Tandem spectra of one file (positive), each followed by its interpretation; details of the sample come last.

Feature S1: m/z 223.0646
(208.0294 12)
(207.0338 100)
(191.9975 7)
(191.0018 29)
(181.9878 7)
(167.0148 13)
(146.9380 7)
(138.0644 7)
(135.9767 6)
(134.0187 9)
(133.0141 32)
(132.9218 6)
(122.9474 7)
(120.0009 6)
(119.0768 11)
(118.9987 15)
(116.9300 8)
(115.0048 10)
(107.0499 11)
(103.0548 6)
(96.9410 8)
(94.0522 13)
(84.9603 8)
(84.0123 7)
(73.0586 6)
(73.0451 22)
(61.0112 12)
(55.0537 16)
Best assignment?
C9H19S3+; most likely C9H18S3 as [M+H]+. No structure assigned. A better scan would help confirm this. (p = 0.83). RT = 12.4 min.
Peaks: 207.0338 = C8H15S3+ loss of CH4; 133.0141 = C5H9S2+ loss of C4H10S; 118.9987 = C4H7S2+ loss of C5H12S; 61.0112 = C2H5S+ loss of C7H14S2; 55.0537 = C4H7+ loss of C5H12S3
Ranked candidates for C9H18S3 [M+H]+: Trithioacetone, CC1(C)SC(C)(C)SC(C)(C)S1, p=0.39; 2,4,6-triethyl-1,3,5-trithiane, CCC1SC(CC)SC(CC)S1, p=0.11; 1-(1-Propenylthio)propyl propyl disulfide, CC=CSC(CC)SSCCC, p=0.03; other, p=0.47

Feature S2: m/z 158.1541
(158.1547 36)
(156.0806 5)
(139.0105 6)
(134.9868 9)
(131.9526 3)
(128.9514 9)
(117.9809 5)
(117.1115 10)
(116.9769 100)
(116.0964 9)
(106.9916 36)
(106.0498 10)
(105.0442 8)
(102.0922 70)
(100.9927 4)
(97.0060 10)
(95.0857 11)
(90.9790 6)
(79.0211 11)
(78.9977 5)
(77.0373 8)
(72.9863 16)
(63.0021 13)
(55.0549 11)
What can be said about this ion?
C9H20NO+; most likely C9H19NO as [M+H]+. No structure assigned. Some main peaks are unassigned, so the spectrum may be mixed. RT = 12.4 min

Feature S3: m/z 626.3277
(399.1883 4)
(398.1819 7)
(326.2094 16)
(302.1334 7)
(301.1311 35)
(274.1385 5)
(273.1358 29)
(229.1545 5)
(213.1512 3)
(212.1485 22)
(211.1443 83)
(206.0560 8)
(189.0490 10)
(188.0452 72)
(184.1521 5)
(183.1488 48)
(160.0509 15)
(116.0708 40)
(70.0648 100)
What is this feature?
Fragments with one fitting formula: 116.0708 C5H10NO2+, 70.0648 C4H8N+. Often a marker: 70.0648 (proline immonium); isomers are possible. RT = 12.5 min

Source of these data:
Source: Pseudomonas aeruginosa
Acquired on: timsTOF Pro
Run details: material: bacterial cell pellet; extract: methanol; medium: LB medium; time: grown to OD600 about 2; strain: isolate F2059; method: reversed-phase C18 LC-MS, ESI positive, timsTOF Pro
Data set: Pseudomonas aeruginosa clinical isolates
Keywords: Pseudomonas aeruginosa
MassIVE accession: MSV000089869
